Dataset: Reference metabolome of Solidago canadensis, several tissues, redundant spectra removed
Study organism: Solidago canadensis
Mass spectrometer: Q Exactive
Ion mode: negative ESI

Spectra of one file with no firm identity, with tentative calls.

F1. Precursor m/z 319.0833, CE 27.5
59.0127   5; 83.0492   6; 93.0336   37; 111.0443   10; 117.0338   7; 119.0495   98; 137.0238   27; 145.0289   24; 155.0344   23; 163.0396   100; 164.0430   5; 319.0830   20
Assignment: Candidate ion formulas, none certain: C17H11N4O3-, score 0.11. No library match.

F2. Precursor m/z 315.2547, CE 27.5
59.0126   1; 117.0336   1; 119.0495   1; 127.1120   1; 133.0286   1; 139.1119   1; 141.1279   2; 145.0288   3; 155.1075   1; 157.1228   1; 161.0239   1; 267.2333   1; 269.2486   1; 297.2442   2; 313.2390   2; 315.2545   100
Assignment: The ion is C18H35O4-.

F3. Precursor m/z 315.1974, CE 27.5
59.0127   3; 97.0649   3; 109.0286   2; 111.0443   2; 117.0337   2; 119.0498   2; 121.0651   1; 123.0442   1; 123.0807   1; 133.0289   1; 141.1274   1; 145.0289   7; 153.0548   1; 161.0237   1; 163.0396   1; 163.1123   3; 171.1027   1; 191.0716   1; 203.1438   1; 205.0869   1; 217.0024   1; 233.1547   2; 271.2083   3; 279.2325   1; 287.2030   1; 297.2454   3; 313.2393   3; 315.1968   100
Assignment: Losses from the precursor: CO to 287.2030, CO2 to 271.2083. By mass alone: 171.1027 C9H15O3-. No confident formula. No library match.

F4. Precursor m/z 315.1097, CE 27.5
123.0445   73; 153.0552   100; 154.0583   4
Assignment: Candidate ion formulas, none certain: C15H15N4O4-, score 0.49. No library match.

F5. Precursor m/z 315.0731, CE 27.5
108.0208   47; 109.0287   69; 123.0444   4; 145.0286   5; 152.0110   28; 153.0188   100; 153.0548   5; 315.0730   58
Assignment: By mass alone: 108.0208 C4H2N3O-. Candidate ion formulas, none certain: C14H11N4O5-, score 0.16. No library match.

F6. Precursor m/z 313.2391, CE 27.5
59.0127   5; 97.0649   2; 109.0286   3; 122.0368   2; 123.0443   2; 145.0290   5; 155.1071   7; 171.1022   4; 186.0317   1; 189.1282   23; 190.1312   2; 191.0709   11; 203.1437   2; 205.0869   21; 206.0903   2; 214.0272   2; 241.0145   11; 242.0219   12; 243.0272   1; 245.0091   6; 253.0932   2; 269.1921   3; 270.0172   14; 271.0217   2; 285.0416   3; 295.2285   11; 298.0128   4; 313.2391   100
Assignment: The ion is C18H33O4-.

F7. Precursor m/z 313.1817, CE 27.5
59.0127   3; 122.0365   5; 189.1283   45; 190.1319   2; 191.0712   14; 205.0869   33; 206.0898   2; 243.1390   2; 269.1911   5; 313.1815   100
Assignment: Ion formula probably C20H25O3-. (p = 0.76).
Peak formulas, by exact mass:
  313.1815 C20H25O3- precursor
  269.1911 C19H25O- (CO2 lost)
  243.1390 C16H19O2- (C4H6O lost)
  205.0869 C12H13O3- (C8H12 lost)
  191.0712 C11H11O3- (C9H14 lost)
  189.1283 C13H17O- (C7H8O2 lost)

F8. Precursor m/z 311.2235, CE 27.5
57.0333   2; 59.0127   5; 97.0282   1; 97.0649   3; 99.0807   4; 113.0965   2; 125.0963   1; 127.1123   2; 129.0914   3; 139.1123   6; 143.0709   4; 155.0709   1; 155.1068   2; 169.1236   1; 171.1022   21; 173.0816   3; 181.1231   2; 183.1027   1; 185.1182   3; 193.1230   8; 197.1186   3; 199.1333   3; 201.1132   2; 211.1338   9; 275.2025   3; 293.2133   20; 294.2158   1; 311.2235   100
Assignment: Losses from the precursor: H2O to 293.2133, 2 H2O to 275.2025. By mass alone: 169.1236 C10H17O2-. No confident formula. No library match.

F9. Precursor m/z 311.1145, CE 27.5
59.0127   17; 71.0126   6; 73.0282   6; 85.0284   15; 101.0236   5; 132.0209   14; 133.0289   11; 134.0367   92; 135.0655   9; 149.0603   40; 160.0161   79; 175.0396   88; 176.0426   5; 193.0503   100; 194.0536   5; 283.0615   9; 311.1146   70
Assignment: Candidate ion formulas, none certain: C16H15N4O3-, score 0.17. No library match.

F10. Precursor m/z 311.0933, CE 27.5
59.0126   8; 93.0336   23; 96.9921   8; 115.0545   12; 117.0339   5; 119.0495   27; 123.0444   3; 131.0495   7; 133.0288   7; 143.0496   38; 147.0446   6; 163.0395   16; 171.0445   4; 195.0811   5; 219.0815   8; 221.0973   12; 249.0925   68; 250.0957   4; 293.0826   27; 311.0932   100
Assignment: Losses from the precursor: H2O to 293.0826. No confident formula. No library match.

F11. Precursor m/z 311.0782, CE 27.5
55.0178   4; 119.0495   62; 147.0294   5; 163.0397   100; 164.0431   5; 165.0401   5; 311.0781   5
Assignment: Candidate ion formulas, none certain: C15H11N4O4-, score 0.08. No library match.

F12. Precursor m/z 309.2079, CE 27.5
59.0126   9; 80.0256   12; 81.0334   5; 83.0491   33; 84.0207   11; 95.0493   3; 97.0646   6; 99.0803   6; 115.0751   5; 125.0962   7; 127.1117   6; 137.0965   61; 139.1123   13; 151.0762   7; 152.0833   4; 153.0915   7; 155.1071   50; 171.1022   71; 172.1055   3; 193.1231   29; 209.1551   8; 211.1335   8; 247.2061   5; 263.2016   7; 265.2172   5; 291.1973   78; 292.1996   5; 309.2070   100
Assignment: Losses from the precursor: H2O to 291.1973. By mass alone: 80.0256 C3H2N3-. No confident formula. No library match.

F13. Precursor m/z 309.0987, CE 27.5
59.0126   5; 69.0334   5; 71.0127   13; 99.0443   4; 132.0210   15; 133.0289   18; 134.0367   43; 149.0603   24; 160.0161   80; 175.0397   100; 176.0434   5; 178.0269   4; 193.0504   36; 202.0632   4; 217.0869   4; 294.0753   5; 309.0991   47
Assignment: Likely formula C15H18O7 ([M-H]-, ion C15H17O7-). Class: Cinnamic acids and derivatives. (p = 0.81).
Peak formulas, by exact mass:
  309.0991 C15H17O7- precursor
  217.0869 C13H13O3- (C2H4O4 lost)
  193.0504 C10H9O4- (C5H8O3 lost)
  175.0397 C10H7O3- (C5H10O4 lost)
  149.0603 C9H9O2- (C6H8O5 lost)
  134.0367 C8H6O2-•
  133.0289 C8H5O2- (C7H12O5 lost)
Structure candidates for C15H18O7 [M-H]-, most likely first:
  COc1cc(C=CC(=O)C2OC(CO)C(O)C2O)ccc1O: 0.06
  COc1cc(C=CC(=O)OCC2(O)COCC2O)ccc1O: 0.04
  other: 0.90

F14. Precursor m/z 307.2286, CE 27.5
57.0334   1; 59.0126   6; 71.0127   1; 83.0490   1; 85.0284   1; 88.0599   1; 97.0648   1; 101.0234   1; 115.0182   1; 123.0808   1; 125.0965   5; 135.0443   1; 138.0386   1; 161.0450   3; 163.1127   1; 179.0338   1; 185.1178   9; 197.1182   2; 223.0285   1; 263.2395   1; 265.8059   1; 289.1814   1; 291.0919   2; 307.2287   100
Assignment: Ion formula probably C19H31O3-.

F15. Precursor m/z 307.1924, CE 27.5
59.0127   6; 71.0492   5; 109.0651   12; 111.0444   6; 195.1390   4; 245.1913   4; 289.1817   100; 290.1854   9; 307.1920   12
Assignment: Losses from the precursor: H2O to 289.1817. Candidate ion formulas, none certain: C18H27O4-, score 0.84. Assuming C18H27O4-: main product ions: 289.1817 C18H25O3-, 245.1913 C17H25O-, 195.1390 C12H19O2-. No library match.

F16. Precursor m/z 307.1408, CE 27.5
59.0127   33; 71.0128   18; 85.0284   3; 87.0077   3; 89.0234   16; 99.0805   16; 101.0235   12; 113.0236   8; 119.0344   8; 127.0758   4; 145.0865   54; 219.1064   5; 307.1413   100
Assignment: Candidate ion formulas, none certain: C14H19N4O4-, score 0.48. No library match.

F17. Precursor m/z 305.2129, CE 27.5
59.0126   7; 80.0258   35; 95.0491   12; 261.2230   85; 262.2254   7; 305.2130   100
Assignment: Losses from the precursor: CO2 to 261.2230. By mass alone: 80.0258 C3H2N3-. No confident formula. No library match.

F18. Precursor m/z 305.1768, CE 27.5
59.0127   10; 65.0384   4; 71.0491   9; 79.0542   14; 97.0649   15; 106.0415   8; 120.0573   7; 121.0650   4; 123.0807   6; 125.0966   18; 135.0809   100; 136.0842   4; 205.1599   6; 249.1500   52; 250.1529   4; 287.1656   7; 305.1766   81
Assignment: By mass alone: 120.0573 C6H6N3-, 106.0415 C5H4N3-. No confident formula. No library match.

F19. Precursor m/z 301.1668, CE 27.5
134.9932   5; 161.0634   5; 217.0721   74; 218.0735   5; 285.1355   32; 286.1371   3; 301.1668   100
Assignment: Candidate ion formulas, none certain: C15H25O6-, score 0.45. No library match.
